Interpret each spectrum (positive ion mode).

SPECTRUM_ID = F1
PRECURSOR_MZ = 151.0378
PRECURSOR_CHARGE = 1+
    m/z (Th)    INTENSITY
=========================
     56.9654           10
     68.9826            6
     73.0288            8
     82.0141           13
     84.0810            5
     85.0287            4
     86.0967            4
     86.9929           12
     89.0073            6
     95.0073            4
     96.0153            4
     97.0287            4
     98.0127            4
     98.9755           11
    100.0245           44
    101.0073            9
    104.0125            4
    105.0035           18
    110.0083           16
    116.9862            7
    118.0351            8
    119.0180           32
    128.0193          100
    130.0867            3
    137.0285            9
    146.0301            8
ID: Likely magnesium adduct ion: MgC8H8Na+. Estimated probability 0.53. Eluted at 37 s.

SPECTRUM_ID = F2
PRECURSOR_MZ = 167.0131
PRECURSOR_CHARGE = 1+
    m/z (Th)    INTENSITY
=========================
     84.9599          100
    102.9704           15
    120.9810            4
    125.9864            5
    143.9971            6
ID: Likely inorganic or metal-containing ion. Estimated probability 0.80. Eluted at 197 s.

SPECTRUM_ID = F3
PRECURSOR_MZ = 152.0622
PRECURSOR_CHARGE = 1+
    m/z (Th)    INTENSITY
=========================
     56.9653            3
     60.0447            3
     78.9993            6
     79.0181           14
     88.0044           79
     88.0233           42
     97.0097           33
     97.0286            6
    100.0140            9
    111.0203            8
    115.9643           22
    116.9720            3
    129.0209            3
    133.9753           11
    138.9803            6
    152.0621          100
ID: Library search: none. No formula scored well. Eluted at 348 s.

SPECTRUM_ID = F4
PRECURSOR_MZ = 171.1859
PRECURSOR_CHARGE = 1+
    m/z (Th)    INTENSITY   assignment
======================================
     72.0812            8 C4H10N+ loss of C6H13N
     86.0967            4 C5H12N+ loss of C5H11N
     88.9528            6
     97.0078            4
    100.1123          100 C6H14N+ loss of C4H9N
    113.1075            8 C6H13N2+ loss of C4H10
    128.1434            3
    130.0081            8
    142.1468           40
    148.0189            6
    171.1858           17  precursor
ID: Likely formula C10H22N2 ([M+H]+, ion C10H23N2+). Estimated probability 0.73. Eluted at 376 s.

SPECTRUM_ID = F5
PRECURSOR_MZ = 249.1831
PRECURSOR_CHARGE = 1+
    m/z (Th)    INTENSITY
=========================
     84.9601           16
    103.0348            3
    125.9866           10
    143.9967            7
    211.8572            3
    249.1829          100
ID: The ion is C14H26NaO2+. Another ion of the same compound would help confirm this. Eluted at 616 s.

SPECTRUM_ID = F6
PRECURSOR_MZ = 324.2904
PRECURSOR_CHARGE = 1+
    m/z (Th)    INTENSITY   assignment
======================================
     57.0705            5      C4H9+
     62.0606          100    C2H8NO+
     67.0546            7      C5H7+
     69.0704            7      C5H9+
     71.0859            5     C5H11+
     81.0702           12      C6H9+
     83.0858            6     C6H11+
     93.0699            4
     95.0856           11     C7H11+
     97.1013            5     C7H13+
    109.1015            7     C8H13+
    121.1015            4
    135.1166            3
    149.1330            4    C11H17+
    247.2430            5 C18H31+ loss of C2H7NO2
    265.2534            5 C18H33O+ loss of C2H5NO
    306.2807            4
    324.2906           17  precursor
ID: A weak lead: NAE 18:2, C20H37NO2, [M+H]+. Estimated probability 0.68. Eluted at 687 s.

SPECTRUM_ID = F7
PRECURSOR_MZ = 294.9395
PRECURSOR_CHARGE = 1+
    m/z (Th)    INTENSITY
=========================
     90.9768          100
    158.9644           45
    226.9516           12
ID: Likely inorganic or metal-containing ion. Estimated probability 0.80. Eluted at 716 s.

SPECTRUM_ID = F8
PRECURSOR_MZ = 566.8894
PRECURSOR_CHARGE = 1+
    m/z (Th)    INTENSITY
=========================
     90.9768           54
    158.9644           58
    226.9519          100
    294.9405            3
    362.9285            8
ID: Likely inorganic or metal-containing ion. Estimated probability 0.80. Eluted at 763 s.

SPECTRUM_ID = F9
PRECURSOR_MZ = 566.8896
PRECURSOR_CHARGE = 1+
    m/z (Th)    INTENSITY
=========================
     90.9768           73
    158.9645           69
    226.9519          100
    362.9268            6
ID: Likely inorganic or metal-containing ion. Estimated probability 0.80. Eluted at 796 s.

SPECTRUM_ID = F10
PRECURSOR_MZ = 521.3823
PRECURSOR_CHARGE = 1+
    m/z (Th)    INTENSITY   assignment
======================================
     57.0705           19      C4H9+
     68.0981            6
     91.8859            7
     96.1055            6
    127.1118           11    C8H15O+
    271.1914           24  C15H27O4+
    293.1732           16 C15H26NaO4+
    403.0636            8
    411.3467           16  C25H47O4+
    433.3284           15 C25H46NaO4+ loss of C4H8O2
    521.3823          100  precursor
ID: Best ion formula, uncertain: C29H54NaO6+. Eluted at 836 s.

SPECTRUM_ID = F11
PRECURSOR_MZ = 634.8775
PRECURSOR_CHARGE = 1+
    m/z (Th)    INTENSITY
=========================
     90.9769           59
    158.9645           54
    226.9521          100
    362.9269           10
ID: Likely inorganic or metal-containing ion. Estimated probability 0.80. Eluted at 837 s.

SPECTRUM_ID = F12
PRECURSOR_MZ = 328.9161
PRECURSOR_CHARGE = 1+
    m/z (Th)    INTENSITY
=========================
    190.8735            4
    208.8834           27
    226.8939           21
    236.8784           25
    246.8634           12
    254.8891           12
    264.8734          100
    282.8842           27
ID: Likely inorganic or metal-containing ion. Estimated probability 0.80. Eluted at 872 s.

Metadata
MS platform: Q Exactive
Method: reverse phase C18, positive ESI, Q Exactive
Extract: methanol-water 1:1
Material: Burger
Title: Burger ingredients common human diet
